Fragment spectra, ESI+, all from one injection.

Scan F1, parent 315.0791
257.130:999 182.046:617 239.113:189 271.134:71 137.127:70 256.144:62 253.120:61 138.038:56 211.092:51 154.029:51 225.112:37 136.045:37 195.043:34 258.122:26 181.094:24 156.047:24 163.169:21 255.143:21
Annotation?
Tentative composition C10H16N2NaO8+. This scan alone may not settle the call. Much of the strong signal is not assigned to this ion. It comes off at 2.3 min.

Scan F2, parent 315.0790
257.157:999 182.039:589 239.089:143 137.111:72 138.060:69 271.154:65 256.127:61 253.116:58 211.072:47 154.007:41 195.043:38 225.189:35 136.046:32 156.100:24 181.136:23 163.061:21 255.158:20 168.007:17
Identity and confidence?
Tentative composition C10H16N2NaO8+. This scan alone may not settle the call. Much of the strong signal is not assigned to this ion. It comes off at 2.3 min.

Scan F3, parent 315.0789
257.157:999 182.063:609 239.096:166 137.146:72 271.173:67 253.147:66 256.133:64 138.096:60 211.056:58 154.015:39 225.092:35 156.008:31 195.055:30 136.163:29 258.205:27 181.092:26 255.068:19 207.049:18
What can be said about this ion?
Tentative composition C10H16N2NaO8+. This scan alone may not settle the call. Much of the strong signal is not assigned to this ion. It comes off at 2.5 min.

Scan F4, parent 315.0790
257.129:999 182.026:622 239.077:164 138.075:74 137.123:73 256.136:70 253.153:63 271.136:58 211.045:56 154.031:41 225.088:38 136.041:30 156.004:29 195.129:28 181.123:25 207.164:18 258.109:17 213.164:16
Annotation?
Composition C10H16N2NaO8+; not identified further. This scan alone may not settle the call. Much of the strong signal is not assigned to this ion. It comes off at 2.4 min.

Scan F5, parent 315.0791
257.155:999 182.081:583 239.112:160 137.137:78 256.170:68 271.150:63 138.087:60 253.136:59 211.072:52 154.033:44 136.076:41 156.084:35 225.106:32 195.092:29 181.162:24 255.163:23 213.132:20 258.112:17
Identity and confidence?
Composition C10H16N2NaO8+; not identified further. This scan alone may not settle the call. Much of the strong signal is not assigned to this ion. It comes off at 2.3 min.

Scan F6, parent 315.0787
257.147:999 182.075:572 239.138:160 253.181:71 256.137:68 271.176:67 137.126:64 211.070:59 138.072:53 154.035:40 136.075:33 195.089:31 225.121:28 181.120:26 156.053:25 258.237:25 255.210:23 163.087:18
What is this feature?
Tentative composition C10H16N2NaO8+. This scan alone may not settle the call. Much of the strong signal is not assigned to this ion. It comes off at 2.5 min.

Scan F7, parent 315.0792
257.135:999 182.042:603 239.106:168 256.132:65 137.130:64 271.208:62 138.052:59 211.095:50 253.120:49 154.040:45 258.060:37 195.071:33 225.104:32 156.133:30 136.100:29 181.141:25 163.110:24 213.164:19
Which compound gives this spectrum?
Tentative composition C10H16N2NaO8+. This scan alone may not settle the call. Much of the strong signal is not assigned to this ion. It comes off at 2.2 min.

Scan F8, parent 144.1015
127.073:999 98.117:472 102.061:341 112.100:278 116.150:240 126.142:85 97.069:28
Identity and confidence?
Tentative composition C7H14NO2+. Much of the strong signal is not assigned to this ion. It comes off at 2.2 min.

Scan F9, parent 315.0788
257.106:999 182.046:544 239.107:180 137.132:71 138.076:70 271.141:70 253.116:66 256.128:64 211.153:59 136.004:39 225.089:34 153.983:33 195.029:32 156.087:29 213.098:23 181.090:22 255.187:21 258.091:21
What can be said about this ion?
Tentative composition C10H16N2NaO8+. This scan alone may not settle the call. Much of the strong signal is not assigned to this ion. It comes off at 2.5 min.

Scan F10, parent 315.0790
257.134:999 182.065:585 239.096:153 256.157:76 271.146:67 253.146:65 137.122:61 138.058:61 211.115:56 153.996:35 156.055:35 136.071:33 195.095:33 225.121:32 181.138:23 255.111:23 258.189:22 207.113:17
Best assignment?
Composition C10H16N2NaO8+; not identified further. This scan alone may not settle the call. Much of the strong signal is not assigned to this ion. It comes off at 2.4 min.

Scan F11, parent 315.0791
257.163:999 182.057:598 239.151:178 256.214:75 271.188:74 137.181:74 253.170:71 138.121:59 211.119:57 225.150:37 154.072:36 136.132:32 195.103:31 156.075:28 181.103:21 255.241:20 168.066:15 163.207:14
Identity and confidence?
Composition C10H16N2NaO8+; not identified further. This scan alone may not settle the call. Much of the strong signal is not assigned to this ion. It comes off at 2.3 min.

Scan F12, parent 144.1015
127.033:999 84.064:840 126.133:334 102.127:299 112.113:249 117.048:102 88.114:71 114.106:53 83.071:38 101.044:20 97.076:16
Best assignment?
Tentative composition C7H14NO2+. Much of the strong signal is not assigned to this ion. It comes off at 2.3 min.

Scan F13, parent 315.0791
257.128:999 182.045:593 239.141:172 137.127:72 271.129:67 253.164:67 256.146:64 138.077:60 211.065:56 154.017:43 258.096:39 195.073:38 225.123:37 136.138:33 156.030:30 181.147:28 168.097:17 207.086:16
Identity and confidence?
Tentative composition C10H16N2NaO8+. This scan alone may not settle the call. Much of the strong signal is not assigned to this ion. It comes off at 2.2 min.

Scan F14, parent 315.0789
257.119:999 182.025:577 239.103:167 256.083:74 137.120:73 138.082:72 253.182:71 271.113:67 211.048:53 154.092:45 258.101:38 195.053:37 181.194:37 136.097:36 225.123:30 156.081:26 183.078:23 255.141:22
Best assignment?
Composition C10H16N2NaO8+; not identified further. This scan alone may not settle the call. Much of the strong signal is not assigned to this ion. It comes off at 2.2 min.

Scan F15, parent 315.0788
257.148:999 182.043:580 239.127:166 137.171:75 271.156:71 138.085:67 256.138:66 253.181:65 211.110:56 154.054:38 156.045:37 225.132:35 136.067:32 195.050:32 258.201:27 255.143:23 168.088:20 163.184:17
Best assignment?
Tentative composition C10H16N2NaO8+. This scan alone may not settle the call. Much of the strong signal is not assigned to this ion. It comes off at 2.5 min.

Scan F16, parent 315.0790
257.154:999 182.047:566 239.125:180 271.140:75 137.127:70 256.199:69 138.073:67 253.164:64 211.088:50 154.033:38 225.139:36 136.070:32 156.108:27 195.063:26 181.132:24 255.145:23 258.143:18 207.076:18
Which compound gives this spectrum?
Tentative composition C10H16N2NaO8+. This scan alone may not settle the call. Much of the strong signal is not assigned to this ion. It comes off at 2.3 min.

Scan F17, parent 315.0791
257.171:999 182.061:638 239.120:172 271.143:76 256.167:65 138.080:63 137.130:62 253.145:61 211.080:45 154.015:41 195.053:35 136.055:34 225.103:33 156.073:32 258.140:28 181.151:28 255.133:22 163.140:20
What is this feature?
Tentative composition C10H16N2NaO8+. This scan alone may not settle the call. Much of the strong signal is not assigned to this ion. It comes off at 2.3 min.

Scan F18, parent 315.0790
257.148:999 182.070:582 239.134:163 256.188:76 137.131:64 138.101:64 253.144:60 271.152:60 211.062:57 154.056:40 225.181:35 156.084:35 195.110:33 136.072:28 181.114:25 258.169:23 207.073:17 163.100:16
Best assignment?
Tentative composition C10H16N2NaO8+. This scan alone may not settle the call. Much of the strong signal is not assigned to this ion. It comes off at 2.3 min.

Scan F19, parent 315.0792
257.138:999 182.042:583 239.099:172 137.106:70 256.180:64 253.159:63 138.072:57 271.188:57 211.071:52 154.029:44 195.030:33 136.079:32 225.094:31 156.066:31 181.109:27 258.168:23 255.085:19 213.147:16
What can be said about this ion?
Tentative composition C10H16N2NaO8+. This scan alone may not settle the call. Much of the strong signal is not assigned to this ion. It comes off at 2.4 min.

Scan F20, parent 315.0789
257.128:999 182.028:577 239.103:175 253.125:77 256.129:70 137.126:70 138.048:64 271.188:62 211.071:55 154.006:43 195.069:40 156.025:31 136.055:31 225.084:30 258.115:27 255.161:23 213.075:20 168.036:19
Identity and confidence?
Tentative composition C10H16N2NaO8+. This scan alone may not settle the call. Much of the strong signal is not assigned to this ion. It comes off at 2.4 min.

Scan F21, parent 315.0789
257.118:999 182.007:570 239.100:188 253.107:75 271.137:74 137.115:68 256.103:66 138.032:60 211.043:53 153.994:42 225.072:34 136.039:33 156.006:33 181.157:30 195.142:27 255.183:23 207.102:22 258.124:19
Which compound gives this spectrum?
Composition C10H16N2NaO8+; not identified further. This scan alone may not settle the call. Much of the strong signal is not assigned to this ion. It comes off at 2.4 min.

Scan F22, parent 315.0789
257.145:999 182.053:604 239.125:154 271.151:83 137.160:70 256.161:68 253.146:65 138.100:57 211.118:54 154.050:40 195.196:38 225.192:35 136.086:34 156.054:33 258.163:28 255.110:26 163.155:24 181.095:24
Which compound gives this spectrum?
Tentative composition C10H16N2NaO8+. This scan alone may not settle the call. Much of the strong signal is not assigned to this ion. It comes off at 2.4 min.

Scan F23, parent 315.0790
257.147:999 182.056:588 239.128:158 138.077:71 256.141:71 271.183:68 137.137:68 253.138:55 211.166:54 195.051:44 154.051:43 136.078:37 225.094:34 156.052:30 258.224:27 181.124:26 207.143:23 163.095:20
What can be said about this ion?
Tentative composition C10H16N2NaO8+. This scan alone may not settle the call. Much of the strong signal is not assigned to this ion. It comes off at 2.2 min.

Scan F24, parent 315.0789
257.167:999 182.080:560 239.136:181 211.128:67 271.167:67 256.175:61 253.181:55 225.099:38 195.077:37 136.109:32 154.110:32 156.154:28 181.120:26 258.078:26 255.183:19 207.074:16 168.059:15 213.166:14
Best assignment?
Tentative composition C10H16N2NaO8+. This scan alone may not settle the call. Much of the strong signal is not assigned to this ion. It comes off at 2.4 min.

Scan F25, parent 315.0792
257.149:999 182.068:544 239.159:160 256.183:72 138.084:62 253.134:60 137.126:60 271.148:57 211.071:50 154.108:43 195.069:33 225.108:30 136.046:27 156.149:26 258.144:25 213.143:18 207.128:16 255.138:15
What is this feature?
Tentative composition C10H16N2NaO8+. This scan alone may not settle the call. Much of the strong signal is not assigned to this ion. It comes off at 2.3 min.

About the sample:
Sample origin: Homo sapiens
Mass spectrometer: LTQ Orbitrap Velos (Thermo Scientific)
Material: maternal plasma
Project: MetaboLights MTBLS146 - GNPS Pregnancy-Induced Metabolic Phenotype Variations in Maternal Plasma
Keywords: Homo sapiens
Accession: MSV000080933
